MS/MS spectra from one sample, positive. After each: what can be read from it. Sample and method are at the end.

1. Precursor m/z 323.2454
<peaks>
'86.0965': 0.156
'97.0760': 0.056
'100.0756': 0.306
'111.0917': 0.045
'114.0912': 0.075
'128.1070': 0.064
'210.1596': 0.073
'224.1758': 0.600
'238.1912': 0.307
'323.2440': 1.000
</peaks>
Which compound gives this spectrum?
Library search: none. Formula: undetermined. Low-mass fragments fit 128.1070 C7H14NO+, 114.0912 C6H12NO+, 111.0917 C6H11N2+, 100.0756 C5H10NO+, 97.0760 C5H9N2+, 86.0965 C5H12N+. RT = 94 s

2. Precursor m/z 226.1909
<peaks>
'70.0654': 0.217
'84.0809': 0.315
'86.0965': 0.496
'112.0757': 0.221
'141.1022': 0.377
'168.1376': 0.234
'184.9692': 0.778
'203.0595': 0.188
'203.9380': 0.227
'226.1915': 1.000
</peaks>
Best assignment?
Best ion formula, uncertain: C12H24N3O+. The call may need more than this one scan. RT = 98 s.
Annotated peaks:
70.0654 C4H8N+
84.0809 C5H10N+
86.0965 C5H12N+
112.0757 C6H10NO+
141.1022 C7H13N2O+ loss of C5H11N
168.1376 C10H18NO+ loss of C2H6N2
226.1915 C12H24N3O+ precursor

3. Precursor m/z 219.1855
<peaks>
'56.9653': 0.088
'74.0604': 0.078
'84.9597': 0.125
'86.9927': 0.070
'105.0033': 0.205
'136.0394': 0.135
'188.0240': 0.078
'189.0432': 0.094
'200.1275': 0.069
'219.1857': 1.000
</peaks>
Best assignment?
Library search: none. Formula: undetermined. RT = 98 s

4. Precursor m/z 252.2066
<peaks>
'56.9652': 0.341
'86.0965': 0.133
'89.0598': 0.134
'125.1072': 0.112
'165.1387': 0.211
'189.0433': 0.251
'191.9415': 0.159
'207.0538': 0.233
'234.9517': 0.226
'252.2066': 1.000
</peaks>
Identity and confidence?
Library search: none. Formula: undetermined. Low-mass fragments fit 165.1387 C10H17N2+, 125.1072 C7H13N2+, 86.0965 C5H12N+. RT = 99 s

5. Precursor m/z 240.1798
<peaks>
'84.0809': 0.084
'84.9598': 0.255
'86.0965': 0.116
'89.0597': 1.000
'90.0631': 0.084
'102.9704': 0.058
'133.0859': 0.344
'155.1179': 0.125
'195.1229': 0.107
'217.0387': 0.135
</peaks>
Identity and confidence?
C10H26NO5+; most likely C10H22O5 as [M+NH4]+. No structure assigned. A better scan would help confirm this. RT = 101 s.
Annotated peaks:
89.0597 C4H9O2+
195.1229 C8H19O5+ loss of C2H7N
Chance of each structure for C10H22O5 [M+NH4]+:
3,6,9,12-Tetraoxatetradecan-1-ol, CCOCCOCCOCCOCCO (0.36)
something else (0.64)

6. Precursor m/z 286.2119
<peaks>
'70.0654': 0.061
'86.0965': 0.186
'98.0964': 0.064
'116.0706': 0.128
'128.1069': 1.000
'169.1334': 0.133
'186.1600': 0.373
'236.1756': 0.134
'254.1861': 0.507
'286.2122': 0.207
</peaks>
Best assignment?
Best ion formula, uncertain: C14H28N3O3+. RT = 103 s.
Annotated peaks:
70.0654 C4H8N+
86.0965 C5H12N+
98.0964 C6H12N+
116.0706 C5H10NO2+
128.1069 C7H14NO+
169.1334 C9H17N2O+
186.1600 C9H20N3O+
236.1756 C13H22N3O+ loss of CH6O2
254.1861 C13H24N3O2+ loss of CH4O
286.2122 C14H28N3O3+ precursor

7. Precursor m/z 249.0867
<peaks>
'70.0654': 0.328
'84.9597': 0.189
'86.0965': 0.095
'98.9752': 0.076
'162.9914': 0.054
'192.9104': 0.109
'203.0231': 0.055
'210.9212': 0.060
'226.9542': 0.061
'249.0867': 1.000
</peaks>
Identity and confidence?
C12H13N2O4+; most likely C12H12N2O4 as [M+H]+. No structure assigned. RT = 104 s

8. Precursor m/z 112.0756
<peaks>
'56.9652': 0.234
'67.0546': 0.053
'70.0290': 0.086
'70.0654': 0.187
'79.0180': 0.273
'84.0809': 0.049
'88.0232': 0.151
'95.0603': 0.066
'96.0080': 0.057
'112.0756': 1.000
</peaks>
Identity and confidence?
Ion formula C6H10NO+; adduct and structure open. RT = 105 s

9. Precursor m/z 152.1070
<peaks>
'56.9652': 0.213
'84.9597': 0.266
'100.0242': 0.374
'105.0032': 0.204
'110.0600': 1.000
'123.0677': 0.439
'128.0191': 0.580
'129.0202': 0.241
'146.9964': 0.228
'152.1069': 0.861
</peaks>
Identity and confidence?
Best ion formula, uncertain: C9H14NO+. RT = 112 s

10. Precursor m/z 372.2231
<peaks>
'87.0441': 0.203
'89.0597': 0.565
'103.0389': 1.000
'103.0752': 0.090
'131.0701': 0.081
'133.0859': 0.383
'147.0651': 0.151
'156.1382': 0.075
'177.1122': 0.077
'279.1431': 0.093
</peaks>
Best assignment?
C15H34NO9+; most likely C15H30O9 as [M+NH4]+. No structure assigned. RT = 115 s.
Annotated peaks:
87.0441 C4H7O2+
89.0597 C4H9O2+
103.0389 C4H7O3+
103.0752 C5H11O2+
131.0701 C6H11O3+
147.0651 C6H11O4+
156.1382 C9H18NO+
177.1122 C8H17O4+
279.1431 C12H23O7+ loss of C3H11NO2
Chance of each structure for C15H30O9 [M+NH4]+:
O=C(O)CCOCCOCCOCCOCCOCCOCCO (0.14)
COC(=O)COCCOCCOCCOCCOCCOCCO (0.08)
O=COCCOCCOCCOCCOCCOCCOCCO (in silico) (0.05)
something else (0.73)

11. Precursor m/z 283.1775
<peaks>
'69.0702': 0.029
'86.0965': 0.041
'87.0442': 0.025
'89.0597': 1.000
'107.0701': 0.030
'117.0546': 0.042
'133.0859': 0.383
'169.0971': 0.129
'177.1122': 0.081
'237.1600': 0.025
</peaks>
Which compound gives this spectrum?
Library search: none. Formula: undetermined. Low-mass fragments fit 169.0971 C8H13N2O2+, 89.0597 C4H9O2+. RT = 125 s

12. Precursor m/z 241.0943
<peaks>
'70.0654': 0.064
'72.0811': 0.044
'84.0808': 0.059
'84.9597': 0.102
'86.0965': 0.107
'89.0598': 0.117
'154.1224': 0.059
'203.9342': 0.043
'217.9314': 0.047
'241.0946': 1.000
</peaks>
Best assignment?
Ion formula C12H14N2NaO2+; adduct and structure open. This ion alone may not settle the call. RT = 128 s

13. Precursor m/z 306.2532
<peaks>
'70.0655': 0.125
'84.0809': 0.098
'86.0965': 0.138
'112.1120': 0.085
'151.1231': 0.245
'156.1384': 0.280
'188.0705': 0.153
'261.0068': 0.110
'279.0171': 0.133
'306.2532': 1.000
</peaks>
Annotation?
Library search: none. Formula: undetermined. Low-mass fragments fit 156.1384 C9H18NO+, 151.1231 C9H15N2+, 112.1120 C7H14N+, 86.0965 C5H12N+, 84.0809 C5H10N+, 70.0655 C4H8N+. RT = 128 s

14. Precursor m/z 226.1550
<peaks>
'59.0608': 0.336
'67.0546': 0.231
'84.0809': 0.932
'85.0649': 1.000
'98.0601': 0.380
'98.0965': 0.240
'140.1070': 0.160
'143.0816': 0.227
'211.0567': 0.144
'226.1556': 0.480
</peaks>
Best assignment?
Best ion formula, uncertain: C11H20N3O2+. RT = 130 s.
Annotated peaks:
59.0608 C2H7N2+
67.0546 C5H7+
84.0809 C5H10N+
85.0649 C5H9O+
98.0601 C5H8NO+
98.0965 C6H12N+
140.1070 C8H14NO+ loss of C3H6N2O
143.0816 C6H11N2O2+ loss of C5H9N
226.1556 C11H20N3O2+ precursor

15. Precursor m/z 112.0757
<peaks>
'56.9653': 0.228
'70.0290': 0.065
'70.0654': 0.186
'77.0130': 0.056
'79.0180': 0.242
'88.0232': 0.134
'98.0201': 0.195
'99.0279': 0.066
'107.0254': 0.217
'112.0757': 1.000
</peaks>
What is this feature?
Ion formula C6H10NO+; adduct and structure open. RT = 140 s

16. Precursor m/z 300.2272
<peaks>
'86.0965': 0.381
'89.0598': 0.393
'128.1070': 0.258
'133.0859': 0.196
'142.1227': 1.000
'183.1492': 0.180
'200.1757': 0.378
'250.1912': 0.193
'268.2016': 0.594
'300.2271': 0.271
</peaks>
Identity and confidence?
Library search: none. Ranked ion formulas (unconfirmed): C15H30N3O3+ 0.28. Losses from the precursor: CH4O to 268.2016. Low-mass fragments fit 142.1227 C8H16NO+, 128.1070 C7H14NO+, 89.0598 C4H9O2+, 86.0965 C5H12N+. RT = 142 s

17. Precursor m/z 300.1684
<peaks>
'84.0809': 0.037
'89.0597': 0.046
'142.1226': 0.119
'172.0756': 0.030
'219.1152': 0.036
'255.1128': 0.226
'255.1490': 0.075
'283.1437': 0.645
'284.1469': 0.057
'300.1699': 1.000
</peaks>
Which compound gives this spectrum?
Best ion formula, uncertain: C17H22N3O2+. RT = 146 s.
Annotated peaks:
84.0809 C5H10N+
142.1226 C8H16NO+
172.0756 C11H10NO+
255.1128 C15H15N2O2+ loss of C2H7N
255.1490 C16H19N2O+ loss of CH3NO
283.1437 C17H19N2O2+ loss of NH3
300.1699 C17H22N3O2+ precursor

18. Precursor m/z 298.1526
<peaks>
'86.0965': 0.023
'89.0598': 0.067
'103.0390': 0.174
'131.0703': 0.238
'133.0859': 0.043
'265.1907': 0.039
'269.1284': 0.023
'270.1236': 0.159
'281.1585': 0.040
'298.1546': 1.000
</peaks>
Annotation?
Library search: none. Formula: undetermined. Low-mass fragments fit 131.0703 C6H11O3+, 103.0390 C4H7O3+, 89.0598 C4H9O2+, 86.0965 C5H12N+. RT = 154 s

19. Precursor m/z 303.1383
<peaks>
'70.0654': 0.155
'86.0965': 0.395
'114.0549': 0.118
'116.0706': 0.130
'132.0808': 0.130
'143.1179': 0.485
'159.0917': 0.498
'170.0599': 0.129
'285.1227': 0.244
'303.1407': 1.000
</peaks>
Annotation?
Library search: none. Formula: undetermined. Low-mass fragments fit 159.0917 C10H11N2+, 143.1179 C7H15N2O+, 132.0808 C9H10N+, 116.0706 C5H10NO2+, 114.0549 C5H8NO2+, 86.0965 C5H12N+, 70.0654 C4H8N+. RT = 158 s

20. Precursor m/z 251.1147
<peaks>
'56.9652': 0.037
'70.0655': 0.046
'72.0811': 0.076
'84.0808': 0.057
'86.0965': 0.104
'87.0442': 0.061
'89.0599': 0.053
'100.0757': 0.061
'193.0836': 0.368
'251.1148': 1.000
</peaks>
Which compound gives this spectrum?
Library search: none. Formula: undetermined. Low-mass fragments fit 100.0757 C5H10NO+, 89.0599 C4H9O2+, 87.0442 C4H7O2+, 86.0965 C5H12N+, 84.0808 C5H10N+, 72.0811 C4H10N+, 70.0655 C4H8N+. RT = 160 s

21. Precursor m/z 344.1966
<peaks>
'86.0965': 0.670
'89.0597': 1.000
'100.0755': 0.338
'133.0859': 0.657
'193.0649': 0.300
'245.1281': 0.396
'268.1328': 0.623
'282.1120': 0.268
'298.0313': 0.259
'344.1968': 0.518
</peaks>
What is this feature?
Best ion formula, uncertain: C19H26N3O3+. RT = 163 s.
Annotated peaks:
86.0965 C5H12N+
100.0755 C5H10NO+
245.1281 C14H17N2O2+ loss of C5H9NO
268.1328 C17H18NO2+ loss of C2H8N2O
344.1968 C19H26N3O3+ precursor

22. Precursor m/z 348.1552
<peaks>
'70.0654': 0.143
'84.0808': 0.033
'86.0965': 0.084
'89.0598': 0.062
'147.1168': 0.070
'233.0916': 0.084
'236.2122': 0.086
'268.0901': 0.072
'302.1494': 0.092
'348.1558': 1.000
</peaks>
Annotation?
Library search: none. Formula: undetermined. Losses from the precursor: CH2O2 to 302.1494. Low-mass fragments fit 147.1168 C11H15+, 89.0598 C4H9O2+, 86.0965 C5H12N+, 84.0808 C5H10N+, 70.0654 C4H8N+. RT = 163 s

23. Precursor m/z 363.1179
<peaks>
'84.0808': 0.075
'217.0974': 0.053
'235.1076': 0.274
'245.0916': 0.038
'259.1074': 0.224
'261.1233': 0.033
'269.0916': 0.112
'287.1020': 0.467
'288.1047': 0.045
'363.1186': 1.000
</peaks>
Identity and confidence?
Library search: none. Ranked ion formulas (unconfirmed): C17H19N2O7+ 0.63. Top candidate: [M+H]+ of C17H18N2O7. Assuming C17H19N2O7+: peaks explained: 287.1020 C15H15N2O4+, 269.0916 C15H13N2O3+, 261.1233 C14H17N2O3+, 259.1074 C14H15N2O3+, 245.0916 C13H13N2O3+, 235.1076 C12H15N2O3+, 217.0974 C12H13N2O2+, 84.0808 C5H10N+. RT = 176 s

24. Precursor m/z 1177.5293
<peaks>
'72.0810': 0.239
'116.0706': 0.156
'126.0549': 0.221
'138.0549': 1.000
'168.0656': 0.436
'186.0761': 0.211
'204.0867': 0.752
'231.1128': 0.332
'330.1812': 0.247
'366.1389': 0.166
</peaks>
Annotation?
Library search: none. Formula: undetermined. Low-mass fragments fit 168.0656 C8H10NO3+, 138.0549 C7H8NO2+, 126.0549 C6H8NO2+, 116.0706 C5H10NO2+, 72.0810 C4H10N+. RT = 178 s

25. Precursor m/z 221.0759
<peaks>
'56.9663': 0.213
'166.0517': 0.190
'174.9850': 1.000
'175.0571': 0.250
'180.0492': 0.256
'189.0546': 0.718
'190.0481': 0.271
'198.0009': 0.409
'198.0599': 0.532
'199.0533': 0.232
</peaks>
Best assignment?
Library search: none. Formula: undetermined. RT = 199 s

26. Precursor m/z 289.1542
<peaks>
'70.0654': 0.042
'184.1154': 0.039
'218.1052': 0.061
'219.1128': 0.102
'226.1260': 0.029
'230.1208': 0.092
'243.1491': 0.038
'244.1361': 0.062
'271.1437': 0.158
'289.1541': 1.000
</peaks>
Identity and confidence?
C16H21N2O3+; most likely C16H20N2O3 as [M+H]+. No structure assigned. RT = 207 s.
Annotated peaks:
70.0654 C4H8N+
218.1052 C12H14N2O2+•
219.1128 C12H15N2O2+ loss of C4H6O
243.1491 C15H19N2O+ loss of CH2O2
271.1437 C16H19N2O2+ loss of H2O
289.1541 C16H21N2O3+ precursor

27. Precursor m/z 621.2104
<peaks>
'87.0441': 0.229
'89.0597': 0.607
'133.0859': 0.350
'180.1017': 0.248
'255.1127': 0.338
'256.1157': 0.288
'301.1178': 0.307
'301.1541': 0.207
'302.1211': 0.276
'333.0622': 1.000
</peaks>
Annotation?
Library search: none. Formula: undetermined. Low-mass fragments fit 89.0597 C4H9O2+, 87.0441 C4H7O2+. RT = 216 s

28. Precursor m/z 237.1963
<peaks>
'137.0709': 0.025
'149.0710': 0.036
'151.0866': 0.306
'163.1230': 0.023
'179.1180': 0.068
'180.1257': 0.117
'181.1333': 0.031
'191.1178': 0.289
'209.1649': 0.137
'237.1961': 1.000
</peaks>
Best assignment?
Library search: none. Formula: undetermined. Losses from the precursor: C2H4 to 209.1649, C4H8 to 181.1333. Low-mass fragments fit 163.1230 C10H15N2+, 151.0866 C8H11N2O+, 137.0709 C7H9N2O+. RT = 219 s

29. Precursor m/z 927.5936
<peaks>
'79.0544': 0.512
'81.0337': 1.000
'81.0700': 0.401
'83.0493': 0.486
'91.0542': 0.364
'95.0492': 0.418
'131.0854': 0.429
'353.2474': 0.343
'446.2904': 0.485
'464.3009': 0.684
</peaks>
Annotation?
Best ion formula, uncertain: C52H83N2O12+. RT = 252 s.
Annotated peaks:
79.0544 C6H7+
81.0337 C5H5O+
81.0700 C6H9+
83.0493 C5H7O+
91.0542 C7H7+
95.0492 C6H7O+
131.0854 C10H11+
353.2474 C24H33O2+
446.2904 C26H40NO5+
464.3009 C26H42NO6+

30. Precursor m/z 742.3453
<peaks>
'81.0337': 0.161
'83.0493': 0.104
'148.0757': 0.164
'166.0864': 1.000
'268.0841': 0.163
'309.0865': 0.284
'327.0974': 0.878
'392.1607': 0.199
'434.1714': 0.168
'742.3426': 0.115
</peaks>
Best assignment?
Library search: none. Formula: undetermined. Low-mass fragments fit 83.0493 C5H7O+, 81.0337 C5H5O+. RT = 253 s

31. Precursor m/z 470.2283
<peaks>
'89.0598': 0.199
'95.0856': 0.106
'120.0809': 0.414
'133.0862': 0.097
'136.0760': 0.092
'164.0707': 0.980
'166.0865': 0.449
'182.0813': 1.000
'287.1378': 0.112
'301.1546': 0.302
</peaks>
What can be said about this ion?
Best ion formula, uncertain: C25H32N3O6+. RT = 254 s.
Annotated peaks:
95.0856 C7H11+
120.0809 C8H10N+
136.0760 C8H10NO+
164.0707 C9H10NO2+
166.0865 C9H12NO2+
182.0813 C9H12NO3+
287.1378 C16H19N2O3+
301.1546 C17H21N2O3+

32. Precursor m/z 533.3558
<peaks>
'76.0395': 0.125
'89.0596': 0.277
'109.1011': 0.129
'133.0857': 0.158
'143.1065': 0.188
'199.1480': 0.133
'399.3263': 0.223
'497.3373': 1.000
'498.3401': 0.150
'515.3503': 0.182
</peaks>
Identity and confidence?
Best ion formula, uncertain: C30H49N2O6+. A better scan would help confirm this. RT = 270 s.
Annotated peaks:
76.0395 C2H6NO2+
109.1011 C8H13+
143.1065 C8H15O2+
199.1480 C15H19+
399.3263 C27H43O2+
497.3373 C30H45N2O4+ loss of 2 H2O

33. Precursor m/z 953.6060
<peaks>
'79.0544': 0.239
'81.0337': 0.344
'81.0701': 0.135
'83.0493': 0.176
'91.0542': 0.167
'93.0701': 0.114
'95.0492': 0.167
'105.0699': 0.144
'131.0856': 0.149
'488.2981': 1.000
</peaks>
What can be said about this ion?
Tentatively glycocholic acid, CC(CCC(=O)NCC(=O)O)C1CCC2C3C(O)CC4CC(O)CCC4(C)C3CC(O)C12C or a related isomer (C26H43NO6, [2M+Na]+). This ion alone may not settle the call. RT = 271 s.
Annotated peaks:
79.0544 C6H7+
81.0337 C5H5O+
81.0701 C6H9+
83.0493 C5H7O+
91.0542 C7H7+
93.0701 C7H9+
95.0492 C6H7O+
105.0699 C8H9+
131.0856 C10H11+
488.2981 C26H43NNaO6+

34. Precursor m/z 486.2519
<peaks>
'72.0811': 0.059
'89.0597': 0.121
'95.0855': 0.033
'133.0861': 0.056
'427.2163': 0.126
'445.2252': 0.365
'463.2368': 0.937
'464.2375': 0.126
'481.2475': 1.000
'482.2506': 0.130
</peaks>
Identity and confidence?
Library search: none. Formula: undetermined. Low-mass fragments fit 89.0597 C4H9O2+, 72.0811 C4H10N+. RT = 276 s

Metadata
Sample origin: Homo sapiens
Mass spectrometer: Q Exactive
Study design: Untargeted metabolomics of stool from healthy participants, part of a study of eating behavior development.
Material: stool
Extract: ethanol-water (9:1)
Clinical group: healthy
Method: C18 RP-UHPLC, Q Exactive, positive mode
Study: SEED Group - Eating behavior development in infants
